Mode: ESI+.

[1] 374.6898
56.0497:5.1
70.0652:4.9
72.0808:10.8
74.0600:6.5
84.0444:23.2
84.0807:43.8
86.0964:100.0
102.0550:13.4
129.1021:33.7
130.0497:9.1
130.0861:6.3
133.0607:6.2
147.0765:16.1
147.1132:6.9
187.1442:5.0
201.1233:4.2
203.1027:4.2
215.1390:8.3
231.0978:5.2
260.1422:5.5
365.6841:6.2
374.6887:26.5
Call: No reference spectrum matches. Formula: undetermined. Small ions: 147.1132 C6H15N2O2+, 147.0765 C5H11N2O3+, 130.0861 C6H12NO2+, 130.0497 C5H8NO3+, 129.1021 C6H13N2O+, 102.0550 C4H8NO2+, 86.0964 C5H12N+, 84.0807 C5H10N+, 84.0444 C4H6NO+, 74.0600 C3H8NO+, 72.0808 C4H10N+, 56.0497 C3H6N+. Eluted at 1.2 min.

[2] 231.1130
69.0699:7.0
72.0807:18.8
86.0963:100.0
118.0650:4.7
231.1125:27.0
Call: The ion is C13H15N2O2+. Eluted at 2.7 min.

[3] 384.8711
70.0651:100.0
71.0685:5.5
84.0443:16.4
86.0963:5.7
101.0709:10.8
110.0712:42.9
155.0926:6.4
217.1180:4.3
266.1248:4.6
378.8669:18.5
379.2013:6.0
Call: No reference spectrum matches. Formula: undetermined. Small ions: 155.0926 C6H11N4O+, 110.0712 C5H8N3+, 101.0709 C4H9N2O+, 86.0963 C5H12N+, 84.0443 C4H6NO+, 70.0651 C4H8N+. Eluted at 2.9 min.

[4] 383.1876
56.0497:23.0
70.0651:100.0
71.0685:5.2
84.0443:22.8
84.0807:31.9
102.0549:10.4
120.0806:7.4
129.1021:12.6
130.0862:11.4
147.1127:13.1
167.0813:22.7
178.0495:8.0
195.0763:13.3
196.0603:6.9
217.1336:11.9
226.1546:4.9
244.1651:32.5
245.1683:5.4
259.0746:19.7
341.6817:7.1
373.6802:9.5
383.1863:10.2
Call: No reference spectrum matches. Formula: undetermined. Small ions: 167.0813 C8H11N2O2+, 147.1127 C6H15N2O2+, 130.0862 C6H12NO2+, 129.1021 C6H13N2O+, 120.0806 C8H10N+, 102.0549 C4H8NO2+, 84.0807 C5H10N+, 84.0443 C4H6NO+, 70.0651 C4H8N+, 56.0497 C3H6N+. Eluted at 3.0 min.

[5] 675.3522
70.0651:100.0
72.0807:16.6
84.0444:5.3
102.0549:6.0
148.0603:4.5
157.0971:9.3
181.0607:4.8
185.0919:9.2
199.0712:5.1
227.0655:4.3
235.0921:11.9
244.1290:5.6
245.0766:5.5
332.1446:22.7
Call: Ion formula probably C32H48N7O9+. What was isolated is the M+1 isotope of that ion. Eluted at 3.2 min.

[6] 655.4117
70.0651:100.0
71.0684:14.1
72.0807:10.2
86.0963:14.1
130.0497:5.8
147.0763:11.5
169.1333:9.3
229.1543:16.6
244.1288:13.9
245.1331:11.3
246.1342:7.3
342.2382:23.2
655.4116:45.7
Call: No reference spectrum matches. Formula: undetermined. Small ions: 169.1333 C9H17N2O+, 147.0763 C5H11N2O3+, 130.0497 C5H8NO3+, 86.0963 C5H12N+, 72.0807 C4H10N+, 70.0651 C4H8N+. Eluted at 4.1 min.

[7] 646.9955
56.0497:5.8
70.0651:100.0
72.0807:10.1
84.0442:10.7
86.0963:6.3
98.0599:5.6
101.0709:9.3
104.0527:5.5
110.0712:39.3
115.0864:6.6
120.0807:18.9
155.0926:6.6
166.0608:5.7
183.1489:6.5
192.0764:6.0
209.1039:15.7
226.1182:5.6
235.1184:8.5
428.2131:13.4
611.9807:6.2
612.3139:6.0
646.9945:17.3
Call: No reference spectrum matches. Formula: undetermined. Small ions: 155.0926 C6H11N4O+, 120.0807 C8H10N+, 115.0864 C5H11N2O+, 110.0712 C5H8N3+, 101.0709 C4H9N2O+, 98.0599 C5H8NO+, 86.0963 C5H12N+, 84.0442 C4H6NO+, 72.0807 C4H10N+, 70.0651 C4H8N+, 56.0497 C3H6N+. Eluted at 4.2 min.

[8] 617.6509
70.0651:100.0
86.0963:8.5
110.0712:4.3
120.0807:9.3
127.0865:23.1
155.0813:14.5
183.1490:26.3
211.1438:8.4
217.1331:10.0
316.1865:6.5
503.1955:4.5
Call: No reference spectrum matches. Formula: undetermined. Small ions: 155.0813 C7H11N2O2+, 127.0865 C6H11N2O+, 120.0807 C8H10N+, 86.0963 C5H12N+, 70.0651 C4H8N+. Eluted at 4.3 min.

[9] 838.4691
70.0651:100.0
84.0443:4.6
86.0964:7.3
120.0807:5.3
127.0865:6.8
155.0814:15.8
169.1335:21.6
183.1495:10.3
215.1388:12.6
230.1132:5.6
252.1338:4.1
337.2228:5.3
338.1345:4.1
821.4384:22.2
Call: Tentatively CC(C)CC(NC(=O)C(NC(=O)C1CCCN1C(=O)C(CCC(=O)O)NC(=O)C(N)CCC(N)=O)C(C)C)C(=O)NCC(=O)N1CCCC1C(=O)NC(C(=O)O)C(C)C or a related isomer (C38H63N9O12, [M+H]+). Eluted at 4.6 min.
Annotated peaks: 70.0651 C4H8N+; 84.0443 C4H6NO+; 86.0964 C5H12N+; 120.0807 C8H10N+; 127.0865 C6H11N2O+; 155.0814 C7H11N2O2+; 169.1335 C9H17N2O+; 183.1495 C10H19N2O+; 215.1388 C10H19N2O3+; 230.1132 C9H16N3O4+; 252.1338 C12H18N3O3+; 338.1345 C15H20N3O6+; 821.4384 C38H61N8O12+ (NH3 lost)
Chance of each structure for C38H63N9O12 [M+H]+: CC(C)CC(NC(=O)C(NC(=O)C1CCCN1C(=O)C(CCC(=O)O)NC(=O)C(N)CCC(N)=O)C(C)C)C(=O)NCC(=O)N1CCCC1C(=O)NC(C(=O)O)C(C)C: 0.34; something else: 0.66

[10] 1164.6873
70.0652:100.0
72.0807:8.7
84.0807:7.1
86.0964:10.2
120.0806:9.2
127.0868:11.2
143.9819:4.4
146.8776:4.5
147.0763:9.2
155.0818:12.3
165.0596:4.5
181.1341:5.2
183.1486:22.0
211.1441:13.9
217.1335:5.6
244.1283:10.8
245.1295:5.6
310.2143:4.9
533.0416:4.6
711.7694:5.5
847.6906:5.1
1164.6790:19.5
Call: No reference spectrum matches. Formula: undetermined. Small ions: 155.0818 C7H11N2O2+, 147.0763 C5H11N2O3+, 127.0868 C6H11N2O+, 120.0806 C8H10N+, 86.0964 C5H12N+, 84.0807 C5H10N+, 72.0807 C4H10N+, 70.0652 C4H8N+. Eluted at 5.2 min.

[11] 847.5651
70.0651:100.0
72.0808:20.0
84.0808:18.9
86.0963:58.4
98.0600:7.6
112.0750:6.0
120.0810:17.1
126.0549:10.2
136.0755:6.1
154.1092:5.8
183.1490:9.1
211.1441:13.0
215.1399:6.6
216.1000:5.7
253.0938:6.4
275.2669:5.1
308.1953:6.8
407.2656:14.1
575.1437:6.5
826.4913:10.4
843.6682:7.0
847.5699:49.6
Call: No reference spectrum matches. Formula: undetermined. Small ions: 136.0755 C8H10NO+, 126.0549 C6H8NO2+, 120.0810 C8H10N+, 98.0600 C5H8NO+, 86.0963 C5H12N+, 84.0808 C5H10N+, 72.0808 C4H10N+, 70.0651 C4H8N+. Eluted at 5.2 min.

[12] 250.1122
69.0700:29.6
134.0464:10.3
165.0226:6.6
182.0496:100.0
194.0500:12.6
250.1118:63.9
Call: Tentatively N-(3-methylbut-2-enyl)-2-methylsulfanyl-7H-purin-6-amine, CSc1nc(NCC=C(C)C)c2[nH]cnc2n1 (C11H15N5S, [M+H]+). Eluted at 5.5 min.
Annotated peaks: 69.0700 C5H9+ (C6H7N5S lost); 134.0464 C5H4N5+ (C6H12S lost); 165.0226 C6H5N4S+ (C5H11N lost); 182.0496 C6H8N5S+ (C5H8 lost); 194.0500 C7H8N5S+ (C4H8 lost); 250.1118 precursor
Chance of each structure for C11H15N5S [M+H]+: N-(3-methylbut-2-enyl)-2-methylsulfanyl-7H-purin-6-amine, CSc1nc(NCC=C(C)C)c2[nH]cnc2n1: 0.62; something else: 0.38

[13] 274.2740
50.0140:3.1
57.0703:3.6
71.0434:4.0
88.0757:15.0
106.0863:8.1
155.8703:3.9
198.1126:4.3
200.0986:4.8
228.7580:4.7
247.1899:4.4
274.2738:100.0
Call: Tentatively Lauryldiethanolamine, CCCCCCCCCCCCN(CCO)CCO or a related isomer (C16H35NO2, [M+H]+). Eluted at 6.1 min.

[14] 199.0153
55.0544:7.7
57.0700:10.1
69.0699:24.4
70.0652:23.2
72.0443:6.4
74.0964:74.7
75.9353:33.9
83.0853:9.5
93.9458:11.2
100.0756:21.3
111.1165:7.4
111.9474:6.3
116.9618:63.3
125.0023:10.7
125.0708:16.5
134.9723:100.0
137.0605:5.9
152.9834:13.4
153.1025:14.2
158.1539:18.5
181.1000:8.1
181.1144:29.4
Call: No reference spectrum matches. Formula: undetermined. Small ions: 72.0443 C3H6NO+, 55.0544 C4H7+. Eluted at 6.8 min.

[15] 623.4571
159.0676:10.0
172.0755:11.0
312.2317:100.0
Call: Ion formula probably C42H59N2O2+. Eluted at 7.2 min.
Annotated peaks: 159.0676 C10H9NO+•; 172.0755 C11H10NO+; 312.2317 C21H30NO+

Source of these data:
Organism or sample type: Pseudomonas aeruginosa
Mass spectrometer: Q Exactive
Health: cystic fibrosis clinical isolate
Extract: ethanol
Strain: isolate VVP8
Material: culture
Medium: Lysogeny Broth (LB)
Dataset: P aeruginosa specialized metabolome
MassIVE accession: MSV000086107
